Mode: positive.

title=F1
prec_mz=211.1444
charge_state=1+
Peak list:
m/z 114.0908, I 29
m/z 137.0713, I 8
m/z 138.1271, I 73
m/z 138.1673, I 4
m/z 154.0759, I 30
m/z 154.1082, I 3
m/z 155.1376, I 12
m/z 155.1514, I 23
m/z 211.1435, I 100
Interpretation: Tentatively Cyclo(proline-leucine), CC(C)CC1NC(=O)C2CCCN2C1=O or a related isomer (C11H18N2O2, [M+H]+). Confidence 0.60. RT = 1.7 min.
Ranked candidates for C11H18N2O2 [M+H]+: 0.60 Cyclo(proline-leucine), CC(C)CC1NC(=O)C2CCCN2C1=O | 0.07 CCCCC1NC(=O)C2CCCN2C1=O | 0.33 none of these
Peaks: m/z 211.1435 C11H19N2O2+ precursor | m/z 138.1271 C9H16N+ (loss of C2H3NO2) | m/z 137.0713 C7H9N2O+ (loss of C4H10O) | m/z 114.0908 C6H12NO+ (loss of C5H7NO)

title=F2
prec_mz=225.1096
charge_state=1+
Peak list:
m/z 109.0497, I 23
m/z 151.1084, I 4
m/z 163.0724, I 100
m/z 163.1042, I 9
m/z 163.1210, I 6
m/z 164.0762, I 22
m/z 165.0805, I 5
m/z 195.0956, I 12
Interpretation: Tentatively 2-[(2,6-diaminopurin-9-yl)methoxy]ethanol, Nc1nc(N)c2ncn(COCCO)c2n1 (C8H12N6O2, [M+H]+). This scan alone may not settle the call. Confidence 0.63. RT = 2.1 min.
Ranked candidates for C8H12N6O2 [M+H]+: 0.63 2-[(2,6-diaminopurin-9-yl)methoxy]ethanol, Nc1nc(N)c2ncn(COCCO)c2n1 | 0.37 none of these
Peaks: m/z 163.0724 C6H7N6+ (loss of C2H6O2) | m/z 109.0497 C4H5N4+

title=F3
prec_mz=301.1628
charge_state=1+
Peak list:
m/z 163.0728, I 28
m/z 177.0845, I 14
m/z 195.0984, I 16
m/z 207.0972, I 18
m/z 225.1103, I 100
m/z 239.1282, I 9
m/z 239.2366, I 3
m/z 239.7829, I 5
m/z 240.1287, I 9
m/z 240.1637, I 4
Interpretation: Likely formula C11H20N6O4 ([M+H]+, ion C11H21N6O4+). This scan alone may not settle the call. Confidence 0.88. RT = 2.1 min.
Ranked candidates: 0.15 COCNc1nc(N(CO)COC)nc(N(CO)COC)n1 as [M+H-H2O]+ | 0.06 COCNc1nc(NC(C)=O)nc(N(COC)COC)n1 as [M+H]+ | 0.05 COCN(CO)c1nc(NCO)nc(N(COC)COC)n1 as [M+H-H2O]+ | 0.03 COCNc1nc(N(C)COC)nc(N(C=O)COC)n1 as [M+H]+ | 0.71 none of these
Peaks: m/z 207.0972 C8H11N6O+ (loss of C3H10O3) | m/z 195.0984 C7H11N6O+ | m/z 163.0728 C6H7N6+

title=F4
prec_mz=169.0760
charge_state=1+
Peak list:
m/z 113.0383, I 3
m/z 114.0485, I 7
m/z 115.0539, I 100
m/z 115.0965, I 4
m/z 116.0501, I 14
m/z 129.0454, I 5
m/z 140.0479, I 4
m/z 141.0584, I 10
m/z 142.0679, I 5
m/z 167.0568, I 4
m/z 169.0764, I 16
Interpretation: Likely formula C11H8N2 ([M+H]+, ion C11H9N2+). This scan alone may not settle the call. Confidence 0.92. RT = 1.8 min.
Ranked candidates for C11H8N2 [M+H]+: 0.16 Norharman, c1ccc2c(c1)[nH]c1cnccc12 | 0.06 5-Carboline, c1ccc2c(c1)[nH]c1ccncc12 | 0.03 Carboline, c1ccc2c(c1)[nH]c1ncccc12 | 0.75 none of these
Peaks: m/z 169.0764 C11H9N2+ precursor | m/z 129.0454 C8H5N2+ (loss of C3H4) | m/z 116.0501 C8H6N+ (loss of C3H3N) | m/z 115.0539 C9H7+ (loss of C2H2N2)

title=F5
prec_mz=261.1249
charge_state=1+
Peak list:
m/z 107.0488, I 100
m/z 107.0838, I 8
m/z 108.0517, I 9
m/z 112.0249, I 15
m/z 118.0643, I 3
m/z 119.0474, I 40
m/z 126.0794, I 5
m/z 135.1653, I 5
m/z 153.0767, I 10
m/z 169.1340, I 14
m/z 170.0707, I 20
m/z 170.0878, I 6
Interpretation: Tentatively cyclo(tyrosyl-prolyl), O=C1NC(Cc2ccc(O)cc2)C(=O)N2CCCC12 or a related isomer (C14H16N2O3, [M+H]+). Class: Carboxylic acids and derivatives. This scan alone may not settle the call. Confidence 0.52. RT = 1.4 min.
Ranked candidates for C14H16N2O3 [M+H]+: 0.30 cyclo(tyrosyl-prolyl), O=C1NC(Cc2ccc(O)cc2)C(=O)N2CCCC12 | 0.70 none of these
Peaks: m/z 107.0488 C7H7O+

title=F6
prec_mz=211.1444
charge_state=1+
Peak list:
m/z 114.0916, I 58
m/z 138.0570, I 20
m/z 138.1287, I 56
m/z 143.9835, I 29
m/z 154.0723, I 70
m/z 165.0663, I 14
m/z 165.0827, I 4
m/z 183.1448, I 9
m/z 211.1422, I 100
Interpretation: Tentatively Cyclo(proline-leucine), CC(C)CC1NC(=O)C2CCCN2C1=O or a related isomer (C11H18N2O2, [M+H]+). Class: Carboxylic acids and derivatives. This scan alone may not settle the call. Confidence 0.58. RT = 1.7 min.
Ranked candidates for C11H18N2O2 [M+H]+: 0.41 Cyclo(proline-leucine), CC(C)CC1NC(=O)C2CCCN2C1=O | 0.03 CCCCC1NC(=O)C2CCCN2C1=O | 0.56 none of these
Peaks: m/z 211.1422 C11H19N2O2+ precursor | m/z 154.0723 C7H10N2O2+• | m/z 114.0916 C6H12NO+ (loss of C5H7NO)

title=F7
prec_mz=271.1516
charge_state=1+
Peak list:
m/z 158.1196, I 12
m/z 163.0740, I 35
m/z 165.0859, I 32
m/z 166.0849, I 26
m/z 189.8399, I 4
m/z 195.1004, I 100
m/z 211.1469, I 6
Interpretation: Unknown. RT = 1.9 min

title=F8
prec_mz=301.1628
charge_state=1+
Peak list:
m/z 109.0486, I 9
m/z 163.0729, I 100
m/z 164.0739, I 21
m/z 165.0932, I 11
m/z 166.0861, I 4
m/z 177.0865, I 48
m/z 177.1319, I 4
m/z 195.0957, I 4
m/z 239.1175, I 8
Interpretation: Likely formula C11H20N6O4 ([M+H]+, ion C11H21N6O4+). Confidence 0.89. RT = 2.1 min.
Ranked candidates: 0.18 COCNc1nc(N(CO)COC)nc(N(CO)COC)n1 as [M+H-H2O]+ | 0.07 COCNc1nc(NC(C)=O)nc(N(COC)COC)n1 as [M+H]+ | 0.06 COCN(CO)c1nc(NCO)nc(N(COC)COC)n1 as [M+H-H2O]+ | 0.04 COCNc1nc(N(C)COC)nc(N(C=O)COC)n1 as [M+H]+ | 0.65 none of these
Peaks: m/z 177.0865 C6H13N2O4+ | m/z 163.0729 C6H7N6+ | m/z 109.0486 C3H9O4+

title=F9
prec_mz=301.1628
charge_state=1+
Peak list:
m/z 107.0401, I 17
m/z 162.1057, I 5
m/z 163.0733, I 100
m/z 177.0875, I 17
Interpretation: Likely formula C11H20N6O4 ([M+H]+, ion C11H21N6O4+). This scan alone may not settle the call. Confidence 0.88. RT = 2.1 min.
Ranked candidates: 0.15 COCNc1nc(N(CO)COC)nc(N(CO)COC)n1 as [M+H-H2O]+ | 0.06 COCNc1nc(NC(C)=O)nc(N(COC)COC)n1 as [M+H]+ | 0.05 COCN(CO)c1nc(NCO)nc(N(COC)COC)n1 as [M+H-H2O]+ | 0.03 COCNc1nc(N(C)COC)nc(N(C=O)COC)n1 as [M+H]+ | 0.71 none of these
Peaks: m/z 177.0875 C6H13N2O4+ | m/z 163.0733 C6H7N6+

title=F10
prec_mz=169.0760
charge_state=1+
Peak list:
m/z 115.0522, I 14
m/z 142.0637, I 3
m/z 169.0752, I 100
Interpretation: Composition C11H9N2+; not identified further. This scan alone may not settle the call. RT = 1.8 min

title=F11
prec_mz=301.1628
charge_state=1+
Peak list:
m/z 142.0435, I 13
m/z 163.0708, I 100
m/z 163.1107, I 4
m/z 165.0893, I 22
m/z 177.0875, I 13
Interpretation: Likely formula C11H20N6O4 ([M+H]+, ion C11H21N6O4+). This scan alone may not settle the call. Confidence 0.88. RT = 2.1 min.
Ranked candidates: 0.15 COCNc1nc(N(CO)COC)nc(N(CO)COC)n1 as [M+H-H2O]+ | 0.06 COCNc1nc(NC(C)=O)nc(N(COC)COC)n1 as [M+H]+ | 0.05 COCN(CO)c1nc(NCO)nc(N(COC)COC)n1 as [M+H-H2O]+ | 0.03 COCNc1nc(N(C)COC)nc(N(C=O)COC)n1 as [M+H]+ | 0.71 none of these
Peaks: m/z 177.0875 C6H13N2O4+ | m/z 165.0893 C8H11N3O+• | m/z 163.0708 C5H11N2O4+

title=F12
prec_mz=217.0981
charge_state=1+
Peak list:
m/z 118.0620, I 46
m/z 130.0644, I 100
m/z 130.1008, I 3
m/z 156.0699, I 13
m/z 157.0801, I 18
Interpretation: Tentatively N-Acetyl-beta-oxotryptamine, CC(=O)NCC(=O)c1c[nH]c2ccccc12 (C12H12N2O2, [M+H]+). This scan alone may not settle the call. Confidence 0.66. RT = 2.0 min.
Ranked candidates for C12H12N2O2 [M+H]+: 0.66 N-Acetyl-beta-oxotryptamine, CC(=O)NCC(=O)c1c[nH]c2ccccc12 | 0.04 N-[(1S)-1-(1H-indol-3-yl)-2-oxoethyl]acetamide, CC(=O)NC(C=O)c1c[nH]c2ccccc12 | 0.30 none of these
Peaks: m/z 130.0644 C9H8N+ (loss of C3H5NO2)

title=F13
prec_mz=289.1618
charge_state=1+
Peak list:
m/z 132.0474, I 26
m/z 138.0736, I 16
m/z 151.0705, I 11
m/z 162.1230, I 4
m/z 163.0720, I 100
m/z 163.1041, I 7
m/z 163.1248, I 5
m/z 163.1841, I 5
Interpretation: Likely formula C10H20N6O4 ([M+H]+, ion C10H21N6O4+). Class: Organooxygen compounds. This scan alone may not settle the call. Confidence 0.75. RT = 1.7 min.
Ranked candidates for C10H20N6O4 [M+H]+: 0.24 COCNc1nc(NCOC)nc(N(CO)COC)n1 | 0.16 COCN(CO)c1nc(N)nc(N(COC)COC)n1 | 0.60 none of these
Peaks: m/z 163.0720 C5H11N2O4+ | m/z 151.0705 C4H11N2O4+

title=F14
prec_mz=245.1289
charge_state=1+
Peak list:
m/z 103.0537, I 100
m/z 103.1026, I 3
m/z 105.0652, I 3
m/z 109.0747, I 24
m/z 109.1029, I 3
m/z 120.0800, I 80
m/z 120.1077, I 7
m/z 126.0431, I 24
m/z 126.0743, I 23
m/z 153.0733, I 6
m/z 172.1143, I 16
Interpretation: Composition C14H17N2O2+; not identified further. This scan alone may not settle the call. Confidence 0.98. RT = 2.0 min.
Peaks: m/z 126.0431 C5H6N2O2+• | m/z 120.0800 C8H10N+ | m/z 109.0747 C6H9N2+ | m/z 103.0537 C8H7+

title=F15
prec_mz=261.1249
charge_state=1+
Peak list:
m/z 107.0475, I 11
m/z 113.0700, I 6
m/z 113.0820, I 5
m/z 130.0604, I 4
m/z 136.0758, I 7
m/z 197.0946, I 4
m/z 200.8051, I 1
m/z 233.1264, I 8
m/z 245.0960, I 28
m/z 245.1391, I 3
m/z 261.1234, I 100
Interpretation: Composition C14H17N2O3+; not identified further. This scan alone may not settle the call. RT = 1.4 min

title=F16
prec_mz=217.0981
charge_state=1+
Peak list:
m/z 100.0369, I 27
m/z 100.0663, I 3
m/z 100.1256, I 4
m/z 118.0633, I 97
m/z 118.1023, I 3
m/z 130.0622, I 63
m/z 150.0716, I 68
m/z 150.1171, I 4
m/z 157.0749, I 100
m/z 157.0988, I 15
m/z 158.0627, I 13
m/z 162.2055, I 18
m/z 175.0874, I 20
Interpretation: Composition C12H13N2O2+; not identified further. This scan alone may not settle the call. Much of the strong signal is not assigned to this ion. RT = 2.0 min

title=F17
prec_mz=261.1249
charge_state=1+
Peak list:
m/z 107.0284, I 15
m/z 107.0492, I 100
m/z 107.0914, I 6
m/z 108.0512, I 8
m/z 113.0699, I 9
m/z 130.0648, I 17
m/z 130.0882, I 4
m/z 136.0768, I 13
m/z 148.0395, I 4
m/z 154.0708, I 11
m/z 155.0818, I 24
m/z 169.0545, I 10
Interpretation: [M+H]+ of C14H16N2O3; probably cyclo(tyrosyl-prolyl), O=C1NC(Cc2ccc(O)cc2)C(=O)N2CCCC12 or a near isomer. Class: Carboxylic acids and derivatives. This scan alone may not settle the call. Confidence 0.85. RT = 1.5 min.
Ranked candidates for C14H16N2O3 [M+H]+: 0.85 cyclo(tyrosyl-prolyl), O=C1NC(Cc2ccc(O)cc2)C(=O)N2CCCC12 | 0.15 none of these
Peaks: m/z 155.0818 C7H11N2O2+ | m/z 148.0395 C8H6NO2+ | m/z 130.0648 C9H8N+ | m/z 113.0699 C5H9N2O+ | m/z 107.0492 C7H7O+

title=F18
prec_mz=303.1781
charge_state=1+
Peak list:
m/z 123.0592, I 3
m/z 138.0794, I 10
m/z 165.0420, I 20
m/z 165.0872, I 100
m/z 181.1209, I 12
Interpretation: Ion formula probably C11H23N6O4+. This scan alone may not settle the call. Confidence 0.87. RT = 2.0 min.
Peaks: m/z 181.1209 C9H15N3O+• | m/z 165.0420 C8H7NO3+• | m/z 138.0794 C7H10N2O+•

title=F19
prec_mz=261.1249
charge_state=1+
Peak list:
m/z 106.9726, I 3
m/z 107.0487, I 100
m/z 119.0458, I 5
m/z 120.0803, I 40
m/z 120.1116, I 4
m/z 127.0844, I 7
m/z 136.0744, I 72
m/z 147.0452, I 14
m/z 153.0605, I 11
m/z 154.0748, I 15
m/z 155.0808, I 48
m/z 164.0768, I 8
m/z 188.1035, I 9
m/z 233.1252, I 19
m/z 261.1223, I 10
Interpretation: [M+H]+ of C14H16N2O3; probably cyclo(tyrosyl-prolyl), O=C1NC(Cc2ccc(O)cc2)C(=O)N2CCCC12 or a near isomer. Class: Carboxylic acids and derivatives. This scan alone may not settle the call. Confidence 0.84. RT = 1.4 min.
Ranked candidates for C14H16N2O3 [M+H]+: 0.84 cyclo(tyrosyl-prolyl), O=C1NC(Cc2ccc(O)cc2)C(=O)N2CCCC12 | 0.16 none of these
Peaks: m/z 261.1223 C14H17N2O3+ precursor | m/z 155.0808 C7H11N2O2+ | m/z 136.0744 C8H10NO+ | m/z 120.0803 C8H10N+ | m/z 119.0458 C3H7N2O3+ | m/z 107.0487 C7H7O+

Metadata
Organism: Salinispora vitiensis
MS platform: 6520 Quadrupole Time-of-Flight LC/MS
Strain: CNS_801
Medium: A1 medium
Extract: ethyl acetate
Setting: isolation site: Fiji
Time: day 7
Project: Salinispora chemotyping project
Keywords: salinispora
MassIVE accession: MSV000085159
